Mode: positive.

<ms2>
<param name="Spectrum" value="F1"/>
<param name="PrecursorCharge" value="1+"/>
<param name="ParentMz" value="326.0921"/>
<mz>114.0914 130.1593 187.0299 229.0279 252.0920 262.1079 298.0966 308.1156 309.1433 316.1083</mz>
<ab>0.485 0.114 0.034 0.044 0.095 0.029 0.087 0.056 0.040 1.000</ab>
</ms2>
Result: By mass alone: 114.0914 C6H12NO+. RT 164 s.

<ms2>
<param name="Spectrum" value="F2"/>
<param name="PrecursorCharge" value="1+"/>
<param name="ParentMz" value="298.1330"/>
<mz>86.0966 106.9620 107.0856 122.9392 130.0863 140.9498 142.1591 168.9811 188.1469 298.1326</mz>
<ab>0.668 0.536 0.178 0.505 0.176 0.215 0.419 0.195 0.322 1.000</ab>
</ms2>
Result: By mass alone: 142.1591 C9H20N+, 130.0863 C6H12NO2+, 107.0856 C8H11+, 86.0966 C5H12N+. RT 331 s.

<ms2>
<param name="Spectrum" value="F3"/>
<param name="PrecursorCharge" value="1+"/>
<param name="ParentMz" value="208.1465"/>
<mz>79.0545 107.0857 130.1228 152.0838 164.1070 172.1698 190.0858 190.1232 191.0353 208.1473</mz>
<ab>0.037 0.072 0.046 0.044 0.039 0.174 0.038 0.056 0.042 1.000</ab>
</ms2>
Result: Best ion formula, uncertain: C10H23ClNO+. RT 233 s.

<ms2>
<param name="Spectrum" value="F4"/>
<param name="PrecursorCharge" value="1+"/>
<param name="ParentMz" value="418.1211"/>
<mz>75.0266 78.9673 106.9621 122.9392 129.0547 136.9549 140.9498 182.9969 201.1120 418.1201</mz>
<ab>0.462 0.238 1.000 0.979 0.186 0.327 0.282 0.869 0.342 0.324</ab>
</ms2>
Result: By mass alone: 129.0547 C6H9O3+. RT 376 s.

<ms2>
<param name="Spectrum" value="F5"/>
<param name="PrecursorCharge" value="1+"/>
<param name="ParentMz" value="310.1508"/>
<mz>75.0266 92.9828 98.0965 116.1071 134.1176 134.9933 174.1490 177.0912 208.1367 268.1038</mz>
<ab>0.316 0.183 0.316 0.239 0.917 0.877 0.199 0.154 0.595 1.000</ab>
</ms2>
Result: Tentative formulas, best first: C13H28NO3S2+ (score 0.13, explains 84%). Neutral losses: C3H6 to 268.1038, C6H8O6 to 134.1176. By mass alone: 174.1490 C9H20NO2+, 134.1176 C6H16NO2+, 116.1071 C6H14NO+, 98.0965 C6H12N+. RT 319 s.

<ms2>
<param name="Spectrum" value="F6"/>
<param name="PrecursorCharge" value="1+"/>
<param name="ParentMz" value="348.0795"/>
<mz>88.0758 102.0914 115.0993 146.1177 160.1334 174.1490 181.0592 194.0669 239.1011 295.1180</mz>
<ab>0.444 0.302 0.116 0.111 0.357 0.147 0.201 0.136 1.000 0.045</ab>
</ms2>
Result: By mass alone: 146.1177 C7H16NO2+, 102.0914 C5H12NO+, 88.0758 C4H10NO+. RT 244 s.

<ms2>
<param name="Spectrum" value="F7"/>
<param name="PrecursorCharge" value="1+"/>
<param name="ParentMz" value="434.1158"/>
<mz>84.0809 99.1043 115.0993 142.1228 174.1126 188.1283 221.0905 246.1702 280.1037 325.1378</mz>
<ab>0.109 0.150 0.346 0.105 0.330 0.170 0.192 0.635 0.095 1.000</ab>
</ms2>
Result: Tentative formulas, best first: C14H28NO10S2+ (score 0.25, explains 100%). By mass alone: 174.1126 C8H16NO3+, 142.1228 C8H16NO+, 84.0809 C5H10N+. RT 404 s.

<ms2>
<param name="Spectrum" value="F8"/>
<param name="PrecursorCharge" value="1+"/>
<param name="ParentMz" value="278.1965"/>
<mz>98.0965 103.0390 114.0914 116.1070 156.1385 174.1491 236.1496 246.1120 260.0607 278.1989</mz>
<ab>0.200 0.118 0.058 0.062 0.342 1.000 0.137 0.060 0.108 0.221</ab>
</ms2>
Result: Ion C13H28NO5+, likely [M+H]+ of C13H27NO5; structure open. Estimated probability 0.88. RT 235 s.
Fragment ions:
- 278.1989 = C13H28NO5+ (precursor)
- 236.1496 = C10H22NO5+ loss of C3H6
- 174.1491 = C9H20NO2+
- 156.1385 = C9H18NO+
- 116.1070 = C6H14NO+
- 114.0914 = C6H12NO+
- 103.0390 = C4H7O3+
- 98.0965 = C6H12N+

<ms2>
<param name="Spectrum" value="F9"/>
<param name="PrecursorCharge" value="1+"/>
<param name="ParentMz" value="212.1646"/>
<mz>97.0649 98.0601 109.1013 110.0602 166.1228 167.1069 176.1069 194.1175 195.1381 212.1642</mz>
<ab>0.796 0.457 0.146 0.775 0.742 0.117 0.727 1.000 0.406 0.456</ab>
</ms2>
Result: Composition C12H22NO2+; not identified further. Estimated probability 0.99. RT 275 s.
Fragment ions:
- 212.1642 = C12H22NO2+ (precursor)
- 195.1381 = C12H19O2+ loss of NH3
- 167.1069 = C10H15O2+ loss of C2H7N
- 166.1228 = C10H16NO+ loss of C2H6O
- 110.0602 = C6H8NO+
- 109.1013 = C8H13+
- 98.0601 = C5H8NO+
- 97.0649 = C6H9O+

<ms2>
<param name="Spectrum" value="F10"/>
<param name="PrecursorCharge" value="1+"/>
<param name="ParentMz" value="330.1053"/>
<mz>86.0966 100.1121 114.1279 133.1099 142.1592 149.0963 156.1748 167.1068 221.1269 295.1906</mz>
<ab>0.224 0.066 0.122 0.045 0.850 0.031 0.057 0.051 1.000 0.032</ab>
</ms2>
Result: By mass alone: 167.1068 C10H15O2+, 114.1279 C7H16N+, 100.1121 C6H14N+, 86.0966 C5H12N+. RT 387 s.

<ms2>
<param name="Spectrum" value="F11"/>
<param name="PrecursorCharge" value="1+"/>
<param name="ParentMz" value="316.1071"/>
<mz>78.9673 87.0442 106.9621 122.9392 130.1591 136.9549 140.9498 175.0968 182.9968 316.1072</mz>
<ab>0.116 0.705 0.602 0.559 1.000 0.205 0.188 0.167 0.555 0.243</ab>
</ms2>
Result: By mass alone: 130.1591 C8H20N+, 87.0442 C4H7O2+. RT 170 s.

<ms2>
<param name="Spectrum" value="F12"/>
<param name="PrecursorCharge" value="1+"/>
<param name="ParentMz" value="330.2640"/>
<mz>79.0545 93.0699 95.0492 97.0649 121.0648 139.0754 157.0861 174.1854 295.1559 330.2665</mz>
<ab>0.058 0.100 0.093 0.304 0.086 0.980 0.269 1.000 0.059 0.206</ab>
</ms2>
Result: Best ion formula, uncertain: C18H36NO4+. Estimated probability 0.72. RT 345 s.
Fragment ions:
- 330.2665 = C18H36NO4+ (precursor)
- 174.1854 = C10H24NO+
- 157.0861 = C8H13O3+
- 139.0754 = C8H11O2+
- 121.0648 = C8H9O+
- 97.0649 = C6H9O+
- 95.0492 = C6H7O+
- 93.0699 = C7H9+
- 79.0545 = C6H7+

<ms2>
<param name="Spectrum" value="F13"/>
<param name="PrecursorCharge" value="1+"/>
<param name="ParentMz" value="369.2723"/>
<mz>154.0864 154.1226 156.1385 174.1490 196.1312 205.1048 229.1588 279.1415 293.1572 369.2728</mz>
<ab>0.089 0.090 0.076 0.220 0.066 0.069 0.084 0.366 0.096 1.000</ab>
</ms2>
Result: Composition C18H38N2NaO4+; not identified further. This ion alone may not settle the call. RT 404 s.

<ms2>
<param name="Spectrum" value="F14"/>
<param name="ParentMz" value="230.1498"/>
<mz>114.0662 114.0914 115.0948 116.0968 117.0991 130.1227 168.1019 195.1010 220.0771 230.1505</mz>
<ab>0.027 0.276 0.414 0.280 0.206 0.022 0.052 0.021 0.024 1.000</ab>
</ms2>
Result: By mass alone: 130.1227 C7H16NO+, 114.0914 C6H12NO+, 114.0662 C4H8N3O+. RT 165 s.

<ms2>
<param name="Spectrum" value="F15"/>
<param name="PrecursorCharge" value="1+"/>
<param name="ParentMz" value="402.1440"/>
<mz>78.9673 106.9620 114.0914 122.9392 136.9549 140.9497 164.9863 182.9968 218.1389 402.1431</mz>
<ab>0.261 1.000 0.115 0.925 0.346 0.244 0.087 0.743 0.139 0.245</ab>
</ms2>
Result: By mass alone: 114.0914 C6H12NO+. RT 333 s.

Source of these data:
Source given for the study: environmental samples
MS platform: Q Exactive
Study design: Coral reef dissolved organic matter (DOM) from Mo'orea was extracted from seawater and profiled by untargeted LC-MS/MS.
This injection: material: seawater DOM (PPL extract); method: Q Exactive LC-MS/MS, PPL extract; setting: coral reef, Mo'orea
Study: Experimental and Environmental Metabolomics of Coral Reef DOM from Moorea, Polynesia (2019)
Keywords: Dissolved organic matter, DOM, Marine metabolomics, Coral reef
